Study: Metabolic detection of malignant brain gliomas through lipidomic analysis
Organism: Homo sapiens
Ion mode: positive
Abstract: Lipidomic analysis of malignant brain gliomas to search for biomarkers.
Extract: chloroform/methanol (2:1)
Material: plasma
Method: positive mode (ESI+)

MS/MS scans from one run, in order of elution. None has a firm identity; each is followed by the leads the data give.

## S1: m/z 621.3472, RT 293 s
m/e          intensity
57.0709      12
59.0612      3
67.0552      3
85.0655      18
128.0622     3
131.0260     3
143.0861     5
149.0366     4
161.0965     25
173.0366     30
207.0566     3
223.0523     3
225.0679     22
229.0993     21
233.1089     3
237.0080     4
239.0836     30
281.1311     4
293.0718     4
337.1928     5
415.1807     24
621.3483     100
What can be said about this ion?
By mass alone: 143.0861 C11H11+, 85.0655 C5H9O+, 67.0552 C5H7+, 59.0612 C2H7N2+. Formula: undetermined. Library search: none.

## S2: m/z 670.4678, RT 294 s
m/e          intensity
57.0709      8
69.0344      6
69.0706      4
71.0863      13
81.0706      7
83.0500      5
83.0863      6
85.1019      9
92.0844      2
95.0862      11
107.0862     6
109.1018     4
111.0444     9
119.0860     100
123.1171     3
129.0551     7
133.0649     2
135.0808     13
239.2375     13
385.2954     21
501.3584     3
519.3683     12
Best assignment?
Ion C40H64NO7+, likely [M+NH4]+ of C40H60O7; structure open. Estimated probability 0.80.

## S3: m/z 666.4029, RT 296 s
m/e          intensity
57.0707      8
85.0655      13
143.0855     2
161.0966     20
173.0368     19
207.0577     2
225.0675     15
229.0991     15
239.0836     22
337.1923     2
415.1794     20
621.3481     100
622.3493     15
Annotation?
Mass differences fit C2H7N to 621.3481. By mass alone: 85.0655 C5H9O+, 57.0707 C4H9+. Formula: undetermined. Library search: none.

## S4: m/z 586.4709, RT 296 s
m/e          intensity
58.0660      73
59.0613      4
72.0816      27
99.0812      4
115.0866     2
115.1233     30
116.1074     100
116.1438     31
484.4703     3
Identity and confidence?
By mass alone: 116.1438 C7H18N+, 116.1074 C6H14NO+, 115.1233 C6H15N2+, 72.0816 C4H10N+. Formula: undetermined. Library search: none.

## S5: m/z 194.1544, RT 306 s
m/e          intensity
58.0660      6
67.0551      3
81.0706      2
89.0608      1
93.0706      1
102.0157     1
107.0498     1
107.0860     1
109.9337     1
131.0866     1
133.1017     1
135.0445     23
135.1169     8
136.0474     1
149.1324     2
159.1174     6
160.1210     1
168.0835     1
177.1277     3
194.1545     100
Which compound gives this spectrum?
Mass differences fit NH3 to 177.1277, H2O + NH3 to 159.1174. Ion C12H20NO+, likely [M+H]+ of C12H19NO; structure open. Estimated probability 0.73.

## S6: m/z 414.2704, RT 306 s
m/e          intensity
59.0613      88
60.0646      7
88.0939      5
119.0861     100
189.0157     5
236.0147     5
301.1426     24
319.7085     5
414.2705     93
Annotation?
[M+Na]+ of C24H38O4; a weak lead is Diisooctyl phthalate, CC(C)CCCCCOC(=O)c1ccccc1C(=O)OCCCCCC(C)C or something close to it. What was isolated is the M+1 isotope of that ion. Estimated probability 0.54.

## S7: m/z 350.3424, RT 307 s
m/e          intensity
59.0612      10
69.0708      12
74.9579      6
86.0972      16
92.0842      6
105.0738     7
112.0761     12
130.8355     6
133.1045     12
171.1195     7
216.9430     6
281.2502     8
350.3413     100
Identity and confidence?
Ion C23H44NO+, likely [M+H]+ of C23H43NO; structure open.

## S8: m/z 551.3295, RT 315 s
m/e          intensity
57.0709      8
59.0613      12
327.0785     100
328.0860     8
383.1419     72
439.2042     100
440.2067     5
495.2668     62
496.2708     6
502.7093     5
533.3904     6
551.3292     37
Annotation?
Main product ions: 495.2668 C30H40O4P+, 439.2042 C26H32O4P+, 383.1419 C22H24O4P+, 327.0785 C18H16O4P+, 57.0709 C4H9+. Tentatively bis(2,4-ditert-butylphenyl) phenyl phosphate, CC(C)(C)c1ccc(OP(=O)(Oc2ccccc2)Oc2ccc(C(C)(C)C)cc2C(C)(C)C)c(C(C)(C)C)c1 (C34H47O4P, [M+H]+). Likely class: Organic phosphoric acids and derivatives. Estimated probability 0.69.
Ranked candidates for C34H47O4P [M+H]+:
  bis(2,4-ditert-butylphenyl) phenyl phosphate, CC(C)(C)c1ccc(OP(=O)(Oc2ccccc2)Oc2ccc(C(C)(C)C)cc2C(C)(C)C)c(C(C)(C)C)c1: 0.69
  something else: 0.31
